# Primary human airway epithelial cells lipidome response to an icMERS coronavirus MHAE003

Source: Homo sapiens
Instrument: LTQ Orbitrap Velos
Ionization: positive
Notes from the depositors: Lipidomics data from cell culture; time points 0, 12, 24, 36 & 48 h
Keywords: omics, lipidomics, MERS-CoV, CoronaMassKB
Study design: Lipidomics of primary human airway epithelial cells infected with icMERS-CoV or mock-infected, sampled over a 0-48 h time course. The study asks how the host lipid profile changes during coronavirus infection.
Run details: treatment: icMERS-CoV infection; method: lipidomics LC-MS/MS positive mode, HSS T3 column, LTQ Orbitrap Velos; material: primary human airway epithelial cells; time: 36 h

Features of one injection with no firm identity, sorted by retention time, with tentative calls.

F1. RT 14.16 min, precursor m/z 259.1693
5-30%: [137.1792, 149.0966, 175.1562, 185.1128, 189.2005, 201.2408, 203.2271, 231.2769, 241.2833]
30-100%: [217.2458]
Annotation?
Ion formula C17H23O2+; adduct and structure open. This scan alone may not settle the call. Some main peaks are unassigned, so the spectrum may be mixed.

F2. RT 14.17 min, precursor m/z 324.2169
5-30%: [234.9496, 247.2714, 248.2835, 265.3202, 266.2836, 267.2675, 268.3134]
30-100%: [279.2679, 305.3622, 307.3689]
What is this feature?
Tentative composition C18H30NO4+. This scan alone may not settle the call.

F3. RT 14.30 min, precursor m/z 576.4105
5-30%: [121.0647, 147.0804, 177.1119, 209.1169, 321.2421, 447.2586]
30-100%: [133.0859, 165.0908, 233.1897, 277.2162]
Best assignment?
[M+NH4]+ of C30H54O9; best candidate, uncertain: Anapoe-X-114, CC(C)(C)CC(C)(C)c1ccc(OCCOCCOCCOCCOCCOCCOCCOCCO)cc1. Likely class: Benzene and substituted derivatives. Confidence 0.61.
Chance of each structure for C30H54O9 [M+NH4]+: Anapoe-X-114, CC(C)(C)CC(C)(C)c1ccc(OCCOCCOCCOCCOCCOCCOCCOCCO)cc1, p=61%; other, p=39%
Peak formulas, by exact mass: 121.0647 C8H9O+; 133.0859 C6H13O3+; 147.0804 C10H11O+; 165.0908 C10H13O2+; 177.1119 C8H17O4+; 209.1169 C12H17O3+; 233.1897 C16H25O+; 277.2162 C18H29O2+; 447.2586 C22H39O9+ (C8H19N lost)

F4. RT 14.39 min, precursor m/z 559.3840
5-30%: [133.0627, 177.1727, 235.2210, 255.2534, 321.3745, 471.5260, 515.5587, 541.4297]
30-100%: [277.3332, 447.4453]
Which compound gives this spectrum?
Ion formula C30H55O9+; adduct and structure open. This scan alone may not settle the call. Some main peaks are unassigned, so the spectrum may be mixed.

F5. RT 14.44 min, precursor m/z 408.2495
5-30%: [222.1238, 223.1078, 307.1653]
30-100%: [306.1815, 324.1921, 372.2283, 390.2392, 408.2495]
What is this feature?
Tentative composition C21H34N3O5+. Confidence 0.83.
Peak formulas, by exact mass: 222.1238 C11H16N3O2+ (C10H18O3 lost); 223.1078 C11H15N2O3+ (C10H19NO2 lost); 306.1815 C16H24N3O3+ (C5H10O2 lost); 307.1653 C16H23N2O4+ (C5H11NO lost); 324.1921 C16H26N3O4+ (C5H8O lost); 372.2283 C21H30N3O3+ (2 H2O lost); 390.2392 C21H32N3O4+ (H2O lost); 408.2495 C21H34N3O5+ precursor

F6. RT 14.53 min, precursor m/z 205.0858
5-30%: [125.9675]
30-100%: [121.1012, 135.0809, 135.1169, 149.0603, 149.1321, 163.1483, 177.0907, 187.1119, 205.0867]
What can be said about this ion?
Ion formula C12H13O3+; adduct and structure open. This scan alone may not settle the call.

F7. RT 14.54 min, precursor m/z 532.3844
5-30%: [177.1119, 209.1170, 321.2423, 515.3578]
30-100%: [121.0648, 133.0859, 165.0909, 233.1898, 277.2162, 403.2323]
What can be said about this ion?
[M+NH4]+ of C28H50O8, probably CC(C)(C)CC(C)(C)c1ccc(OCCOCCOCCOCCOCCOCCOCCO)cc1. Likely class: Benzene and substituted derivatives. Confidence 0.74.
Chance of each structure for C28H50O8 [M+NH4]+: CC(C)(C)CC(C)(C)c1ccc(OCCOCCOCCOCCOCCOCCOCCO)cc1, p=74%; other, p=26%
Peak formulas, by exact mass: 121.0648 C8H9O+; 165.0909 C10H13O2+; 209.1170 C12H17O3+; 233.1898 C16H25O+ from *CCOc1ccc(C(C)(C)CC(C)(C)C)cc1; 277.2162 C18H29O2+ from *CCOCCOc1ccc(C(C)(C)CC(C)(C)C)cc1; 403.2323 C20H35O8+ from *c1ccc(OCCOCCOCCOCCOCCOCCOCCO)cc1; 515.3578 C28H51O8+ (NH3 lost)

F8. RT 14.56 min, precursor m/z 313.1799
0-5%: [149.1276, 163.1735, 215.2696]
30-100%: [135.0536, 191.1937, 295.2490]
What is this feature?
Ion formula C20H25O3+; adduct and structure open. This scan alone may not settle the call. Some main peaks are unassigned, so the spectrum may be mixed.

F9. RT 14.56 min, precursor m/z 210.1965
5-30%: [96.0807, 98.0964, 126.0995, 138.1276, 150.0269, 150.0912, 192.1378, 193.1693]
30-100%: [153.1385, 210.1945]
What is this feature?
Neutral losses: NH3 to 193.1693. Candidate ion formulas, none certain: C12H24N3+ (57% of fragment height). The first would be C12H23N3 as [M+H]+. Assuming C12H24N3+: peaks explained: 193.1693 C12H21N2+, 153.1385 C9H17N2+, 138.1276 C9H16N+, 98.0964 C6H12N+, 96.0807 C6H10N+.

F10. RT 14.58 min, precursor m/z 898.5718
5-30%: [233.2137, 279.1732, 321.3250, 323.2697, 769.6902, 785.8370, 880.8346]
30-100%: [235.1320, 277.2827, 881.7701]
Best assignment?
Ion formula C44H84NO17+; adduct and structure open. This scan alone may not settle the call. Some main peaks are unassigned, so the spectrum may be mixed.

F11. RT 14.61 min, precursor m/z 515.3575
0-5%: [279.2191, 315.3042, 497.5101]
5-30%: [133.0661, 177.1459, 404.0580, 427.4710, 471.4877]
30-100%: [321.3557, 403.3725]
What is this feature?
Ion formula C28H51O8+; adduct and structure open. This scan alone may not settle the call. Some main peaks are unassigned, so the spectrum may be mixed.

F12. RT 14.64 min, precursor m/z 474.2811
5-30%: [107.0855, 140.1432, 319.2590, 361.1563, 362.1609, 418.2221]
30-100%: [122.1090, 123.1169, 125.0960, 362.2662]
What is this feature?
Small ions: 140.1432 C9H18N+, 123.1169 C9H15+, 107.0855 C8H11+.

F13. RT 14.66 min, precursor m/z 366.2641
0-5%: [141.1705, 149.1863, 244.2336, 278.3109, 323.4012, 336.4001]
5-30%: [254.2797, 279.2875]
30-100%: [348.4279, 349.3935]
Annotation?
Tentative composition C21H36NO4+. This scan alone may not settle the call. Some main peaks are unassigned, so the spectrum may be mixed.

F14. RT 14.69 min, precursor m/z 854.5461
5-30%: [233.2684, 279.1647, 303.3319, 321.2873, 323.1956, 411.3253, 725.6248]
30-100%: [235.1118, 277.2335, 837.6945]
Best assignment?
Ion formula C42H80NO16+; adduct and structure open. This scan alone may not settle the call. Some main peaks are unassigned, so the spectrum may be mixed.

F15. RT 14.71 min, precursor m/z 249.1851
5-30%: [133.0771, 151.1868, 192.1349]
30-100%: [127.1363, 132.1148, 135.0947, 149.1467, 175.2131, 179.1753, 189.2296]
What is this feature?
Ion formula C16H25O2+; adduct and structure open. This scan alone may not settle the call. Some main peaks are unassigned, so the spectrum may be mixed.

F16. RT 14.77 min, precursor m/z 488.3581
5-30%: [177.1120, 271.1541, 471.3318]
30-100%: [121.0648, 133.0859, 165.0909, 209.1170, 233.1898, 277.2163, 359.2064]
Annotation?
[M+NH4]+ of C26H46O7, probably CC(C)(C)CC(C)(C)c1ccc(OCCOCCOCCOCCOCCOCCO)cc1. Likely class: Benzene and substituted derivatives. Confidence 0.73.
Chance of each structure for C26H46O7 [M+NH4]+: CC(C)(C)CC(C)(C)c1ccc(OCCOCCOCCOCCOCCOCCO)cc1, p=73%; other, p=27%
Peak formulas, by exact mass: 121.0648 C8H9O+; 165.0909 C10H13O2+; 209.1170 C12H17O3+; 233.1898 C16H25O+ from *CCOc1ccc(C(C)(C)CC(C)(C)C)cc1; 271.1541 C14H23O5+; 359.2064 C18H31O7+ from *c1ccc(OCCOCCOCCOCCOCCOCCO)cc1; 471.3318 C26H47O7+ (NH3 lost)

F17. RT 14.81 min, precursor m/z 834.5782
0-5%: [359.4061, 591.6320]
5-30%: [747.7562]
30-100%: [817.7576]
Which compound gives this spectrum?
Tentative composition C40H84NO16+. This scan alone may not settle the call. Some main peaks are unassigned, so the spectrum may be mixed.

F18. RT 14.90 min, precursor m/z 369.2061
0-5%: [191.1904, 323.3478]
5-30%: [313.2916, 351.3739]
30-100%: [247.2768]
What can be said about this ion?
Tentative composition C23H29O4+. This scan alone may not settle the call. Some main peaks are unassigned, so the spectrum may be mixed.

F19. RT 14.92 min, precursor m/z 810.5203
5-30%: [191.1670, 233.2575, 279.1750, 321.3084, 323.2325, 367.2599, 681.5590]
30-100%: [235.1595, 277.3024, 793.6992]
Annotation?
Ion formula C40H76NO15+; adduct and structure open. This scan alone may not settle the call. Some main peaks are unassigned, so the spectrum may be mixed.

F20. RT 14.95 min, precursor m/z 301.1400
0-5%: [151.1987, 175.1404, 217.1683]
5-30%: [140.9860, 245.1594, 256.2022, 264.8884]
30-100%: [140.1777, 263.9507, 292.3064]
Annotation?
Tentative composition C16H22NaO4+. This scan alone may not settle the call.

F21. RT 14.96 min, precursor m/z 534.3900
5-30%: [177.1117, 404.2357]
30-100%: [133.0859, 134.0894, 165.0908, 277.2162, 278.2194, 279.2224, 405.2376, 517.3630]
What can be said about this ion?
Neutral losses: NH3 to 517.3630. Candidate ion formulas, none certain: C30H52N3O5+ (76% of fragment height). Assuming C30H52N3O5+: main product ions: 517.3630 C30H49N2O5+, 405.2376 C22H33N2O5+, 277.2162 C18H29O2+, 165.0908 C10H13O2+.

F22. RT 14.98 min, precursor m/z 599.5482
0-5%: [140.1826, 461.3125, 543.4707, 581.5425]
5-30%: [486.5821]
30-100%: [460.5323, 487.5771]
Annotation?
Tentative composition C35H67N8+. This scan alone may not settle the call. Some main peaks are unassigned, so the spectrum may be mixed.

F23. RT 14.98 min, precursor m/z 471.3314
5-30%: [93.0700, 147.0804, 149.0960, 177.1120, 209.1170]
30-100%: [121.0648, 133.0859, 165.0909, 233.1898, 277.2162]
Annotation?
[M+H]+ of C26H46O7; best candidate, uncertain: CC(C)(C)CC(C)(C)c1ccc(OCCOCCOCCOCCOCCOCCO)cc1. Likely class: Benzene and substituted derivatives. Confidence 0.67.
Chance of each structure for C26H46O7 [M+H]+: CC(C)(C)CC(C)(C)c1ccc(OCCOCCOCCOCCOCCOCCO)cc1, p=67%; other, p=33%
Peak formulas, by exact mass: 93.0700 C7H9+; 121.0648 C8H9O+; 147.0804 C10H11O+; 149.0960 C10H13O+; 165.0909 C10H13O2+; 209.1170 C12H17O3+; 233.1898 C16H25O+; 277.2162 C18H29O2+ (C8H18O5 lost)

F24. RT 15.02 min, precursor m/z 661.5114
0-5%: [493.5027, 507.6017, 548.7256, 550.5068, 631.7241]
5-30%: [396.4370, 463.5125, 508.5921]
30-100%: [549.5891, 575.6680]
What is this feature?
Reads as inorganic or metal-containing ion. This scan alone may not settle the call. Confidence 0.76.

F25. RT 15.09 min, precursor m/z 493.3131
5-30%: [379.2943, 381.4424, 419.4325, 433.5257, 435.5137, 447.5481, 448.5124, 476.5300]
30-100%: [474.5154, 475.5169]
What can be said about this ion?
Ion formula C26H46NaO7+; adduct and structure open. Another ion of the same compound would help confirm this.

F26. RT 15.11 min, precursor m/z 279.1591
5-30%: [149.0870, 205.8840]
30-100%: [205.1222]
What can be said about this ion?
C16H23O4+; most likely C16H22O4 as [M+H]+. No structure assigned. Confidence 0.78.
Peak formulas, by exact mass: 205.1222 C13H17O2+ (C3H6O2 lost)

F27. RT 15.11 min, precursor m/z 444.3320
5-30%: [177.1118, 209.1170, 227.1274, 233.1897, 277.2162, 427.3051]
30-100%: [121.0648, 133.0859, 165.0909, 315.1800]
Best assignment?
[M+NH4]+ of C24H42O6, probably CC(C)(C)CC(C)(C)c1ccc(OCCOCCOCCOCCOCCO)cc1. Likely class: Benzene and substituted derivatives. Confidence 0.71.
Chance of each structure for C24H42O6 [M+NH4]+: CC(C)(C)CC(C)(C)c1ccc(OCCOCCOCCOCCOCCO)cc1, p=71%; CCCCCC(C)(C)c1ccc(OCCOCCOCCOCCOCCO)cc1, p=4%; other, p=25%
Peak formulas, by exact mass: 121.0648 C8H9O+; 165.0909 C10H13O2+; 209.1170 C12H17O3+; 227.1274 C12H19O4+; 233.1897 C16H25O+ from *CCOc1ccc(C(C)(C)CC(C)(C)C)cc1; 315.1800 C16H27O6+ from *c1ccc(OCCOCCOCCOCCOCCO)cc1; 427.3051 C24H43O6+ (NH3 lost)

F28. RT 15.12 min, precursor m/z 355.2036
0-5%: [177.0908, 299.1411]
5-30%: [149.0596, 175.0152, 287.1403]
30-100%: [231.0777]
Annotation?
Tentative composition C19H32O4P+. Confidence 0.61.
Peak formulas, by exact mass: 175.0152 C6H8O4P+ (C13H24 lost); 231.0777 C10H16O4P+ (C9H16 lost); 287.1403 C14H24O4P+ (C5H8 lost)

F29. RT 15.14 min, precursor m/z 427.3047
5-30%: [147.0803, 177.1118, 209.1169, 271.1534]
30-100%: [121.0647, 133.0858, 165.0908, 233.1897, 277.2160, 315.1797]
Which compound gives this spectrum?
[M+H]+ of C24H42O6; best candidate, uncertain: CC(C)(C)CC(C)(C)c1ccc(OCCOCCOCCOCCOCCO)cc1. Likely class: Benzene and substituted derivatives. Confidence 0.69.
Chance of each structure for C24H42O6 [M+H]+: CC(C)(C)CC(C)(C)c1ccc(OCCOCCOCCOCCOCCO)cc1, p=69%; CCCCCC(C)(C)c1ccc(OCCOCCOCCOCCOCCO)cc1, p=4%; other, p=27%
Peak formulas, by exact mass: 121.0647 C8H9O+; 147.0803 C10H11O+; 165.0908 C10H13O2+; 209.1169 C12H17O3+; 233.1897 C16H25O+ (C8H18O5 lost); 271.1534 C14H23O5+ (C10H20O lost); 277.2160 C18H29O2+ (C6H14O4 lost); 315.1797 C16H27O6+ (C8H16 lost)

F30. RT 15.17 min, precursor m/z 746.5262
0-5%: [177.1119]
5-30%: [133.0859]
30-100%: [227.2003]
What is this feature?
[M+NH4]+ of C36H72O14; a weak lead is CCCCCCCCCCCC(=O)OCCOCCOCCOCCOCCOCCOCCOCCOCCOCCOCCOCCO or something close to it. Confidence 0.51.
Chance of each structure for C36H72O14 [M+NH4]+: CCCCCCCCCCCC(=O)OCCOCCOCCOCCOCCOCCOCCOCCOCCOCCOCCOCCO, p=51%; other, p=49%
Peak formulas, by exact mass: 133.0859 C6H13O3+; 227.2003 C14H27O2+

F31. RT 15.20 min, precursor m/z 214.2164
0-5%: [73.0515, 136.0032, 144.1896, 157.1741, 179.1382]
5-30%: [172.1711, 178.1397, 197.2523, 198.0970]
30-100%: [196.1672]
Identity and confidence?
Tentative composition C13H28NO+. This scan alone may not settle the call. Some main peaks are unassigned, so the spectrum may be mixed.

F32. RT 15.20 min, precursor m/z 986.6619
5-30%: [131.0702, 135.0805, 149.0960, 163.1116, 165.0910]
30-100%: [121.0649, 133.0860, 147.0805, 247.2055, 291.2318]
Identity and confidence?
[M+NH4]+ of C49H92O18; best candidate, uncertain: CCCCCCCCCc1ccc(OCCOCCOCCOCCOCCOCCOCCOCCOCCOCCOCCOCCOCCOCCOCCOCCOCCO)cc1. Confidence 0.59.
Chance of each structure for C49H92O18 [M+NH4]+: CCCCCCCCCc1ccc(OCCOCCOCCOCCOCCOCCOCCOCCOCCOCCOCCOCCOCCOCCOCCOCCOCCO)cc1, p=59%; other, p=41%
Peak formulas, by exact mass: 121.0649 C8H9O+; 131.0702 C6H11O3+; 133.0860 C6H13O3+; 135.0805 C9H11O+; 147.0805 C10H11O+; 149.0960 C10H13O+; 163.1116 C11H15O+; 165.0910 C10H13O2+; 247.2055 C17H27O+; 291.2318 C19H31O2+

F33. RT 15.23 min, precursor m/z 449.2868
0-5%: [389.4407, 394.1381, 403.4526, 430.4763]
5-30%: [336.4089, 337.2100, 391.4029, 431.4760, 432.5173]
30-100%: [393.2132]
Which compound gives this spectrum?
Ion formula C24H42NaO6+; adduct and structure open. Another ion of the same compound would help confirm this.

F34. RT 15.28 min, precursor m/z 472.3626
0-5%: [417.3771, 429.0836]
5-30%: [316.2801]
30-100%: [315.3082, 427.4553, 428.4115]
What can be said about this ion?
Tentative composition C26H50NO6+. This scan alone may not settle the call. Some main peaks are unassigned, so the spectrum may be mixed.
